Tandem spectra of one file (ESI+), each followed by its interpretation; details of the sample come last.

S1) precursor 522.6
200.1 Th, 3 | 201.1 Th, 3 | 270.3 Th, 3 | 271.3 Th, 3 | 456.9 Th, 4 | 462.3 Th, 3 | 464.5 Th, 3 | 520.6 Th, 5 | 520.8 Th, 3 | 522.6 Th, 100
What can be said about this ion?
Best ion formula, uncertain: C36H76N+. A better scan would help confirm this. Eluted at 9.5 min.

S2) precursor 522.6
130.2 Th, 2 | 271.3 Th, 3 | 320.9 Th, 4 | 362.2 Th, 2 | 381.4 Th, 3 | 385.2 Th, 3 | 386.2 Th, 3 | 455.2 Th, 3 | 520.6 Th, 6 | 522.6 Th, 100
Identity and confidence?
Best ion formula, uncertain: C36H76N+. A better scan would help confirm this. Eluted at 10.1 min.

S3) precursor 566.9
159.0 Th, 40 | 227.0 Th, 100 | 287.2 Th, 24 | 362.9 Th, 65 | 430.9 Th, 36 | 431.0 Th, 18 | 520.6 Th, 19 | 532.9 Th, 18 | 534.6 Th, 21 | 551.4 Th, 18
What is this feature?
Likely inorganic or metal-containing ion. A better scan would help confirm this. Eluted at 10.3 min.

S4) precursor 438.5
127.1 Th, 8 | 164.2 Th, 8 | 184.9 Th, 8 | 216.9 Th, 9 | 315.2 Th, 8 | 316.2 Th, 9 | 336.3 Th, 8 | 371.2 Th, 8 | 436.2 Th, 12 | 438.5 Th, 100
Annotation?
Best ion formula, uncertain: C30H64N+. A better scan would help confirm this. Eluted at 10.6 min.

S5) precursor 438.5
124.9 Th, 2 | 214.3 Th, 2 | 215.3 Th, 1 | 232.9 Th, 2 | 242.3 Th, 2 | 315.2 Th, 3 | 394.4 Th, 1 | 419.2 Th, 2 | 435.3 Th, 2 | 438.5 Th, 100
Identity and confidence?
Best ion formula, uncertain: C30H64N+. A better scan would help confirm this. Eluted at 10.7 min.

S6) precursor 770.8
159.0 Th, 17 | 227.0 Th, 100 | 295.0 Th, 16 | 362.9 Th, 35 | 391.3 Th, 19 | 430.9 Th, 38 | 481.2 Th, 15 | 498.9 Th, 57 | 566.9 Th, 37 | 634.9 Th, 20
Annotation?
Likely salt cluster ion: C11H7O18F6Na10+. A better scan would help confirm this. Eluted at 10.8 min.

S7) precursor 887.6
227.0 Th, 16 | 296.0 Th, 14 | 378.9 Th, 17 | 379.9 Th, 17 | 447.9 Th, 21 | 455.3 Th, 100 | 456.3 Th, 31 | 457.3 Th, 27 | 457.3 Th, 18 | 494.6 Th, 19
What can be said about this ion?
Best ion formula, uncertain: C54H88NaO8+. A better scan would help confirm this. Eluted at 10.9 min.

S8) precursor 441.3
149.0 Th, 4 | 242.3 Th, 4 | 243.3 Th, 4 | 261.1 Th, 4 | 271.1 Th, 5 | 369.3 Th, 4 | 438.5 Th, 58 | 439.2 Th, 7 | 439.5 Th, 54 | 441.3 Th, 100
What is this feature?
Best ion formula, uncertain: C26H42NaO4+. A better scan would help confirm this. Eluted at 11.1 min.

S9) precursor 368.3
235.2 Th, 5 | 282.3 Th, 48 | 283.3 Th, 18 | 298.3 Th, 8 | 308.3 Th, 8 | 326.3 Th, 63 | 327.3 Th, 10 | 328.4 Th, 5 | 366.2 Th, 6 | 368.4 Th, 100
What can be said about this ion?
Best ion formula, uncertain: C23H46NO2+. A better scan would help confirm this. Eluted at 11.2 min.

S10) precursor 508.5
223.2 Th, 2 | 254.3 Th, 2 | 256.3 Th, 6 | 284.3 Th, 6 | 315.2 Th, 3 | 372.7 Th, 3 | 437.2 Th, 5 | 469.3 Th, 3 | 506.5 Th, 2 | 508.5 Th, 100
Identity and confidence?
Best ion formula, uncertain: C34H70NO+. A better scan would help confirm this. Eluted at 11.4 min.

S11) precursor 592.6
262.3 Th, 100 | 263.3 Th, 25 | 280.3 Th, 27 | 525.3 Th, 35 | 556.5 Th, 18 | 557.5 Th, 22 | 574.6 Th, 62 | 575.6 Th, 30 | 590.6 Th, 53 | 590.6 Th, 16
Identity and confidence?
Best ion formula, uncertain: C38H74NO3+. Eluted at 11.6 min.

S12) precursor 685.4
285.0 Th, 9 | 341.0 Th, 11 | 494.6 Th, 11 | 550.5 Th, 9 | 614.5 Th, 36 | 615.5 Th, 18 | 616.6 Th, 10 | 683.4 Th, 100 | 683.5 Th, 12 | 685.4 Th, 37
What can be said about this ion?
Best ion formula, uncertain: C42H63NaO4P+. This ion alone may not settle the call. Eluted at 11.6 min.

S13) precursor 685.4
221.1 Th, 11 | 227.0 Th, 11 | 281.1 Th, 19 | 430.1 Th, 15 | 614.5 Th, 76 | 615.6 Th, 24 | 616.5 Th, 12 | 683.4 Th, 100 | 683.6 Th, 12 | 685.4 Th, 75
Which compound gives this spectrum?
The ion is C42H63NaO4P+. This ion alone may not settle the call. Eluted at 11.6 min.

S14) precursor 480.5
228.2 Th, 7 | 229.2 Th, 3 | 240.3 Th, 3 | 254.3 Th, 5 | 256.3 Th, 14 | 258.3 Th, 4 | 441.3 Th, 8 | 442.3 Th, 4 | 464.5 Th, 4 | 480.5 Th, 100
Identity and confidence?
Best ion formula, uncertain: C32H66NO+. A better scan would help confirm this. Eluted at 11.8 min.

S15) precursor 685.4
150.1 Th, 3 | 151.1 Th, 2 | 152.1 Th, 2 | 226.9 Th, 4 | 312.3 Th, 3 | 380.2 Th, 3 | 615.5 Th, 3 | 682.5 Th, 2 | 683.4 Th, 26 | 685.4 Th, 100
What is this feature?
The ion is C42H63NaO4P+. This ion alone may not settle the call. Eluted at 11.8 min.

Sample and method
Sample origin: Cyanobacteria
Mass spectrometer: maXis
Preparation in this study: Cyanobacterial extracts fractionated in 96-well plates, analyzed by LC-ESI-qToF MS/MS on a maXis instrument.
Method: LC-ESI-qToF MS/MS, maXis
Study: Cyanobacteria
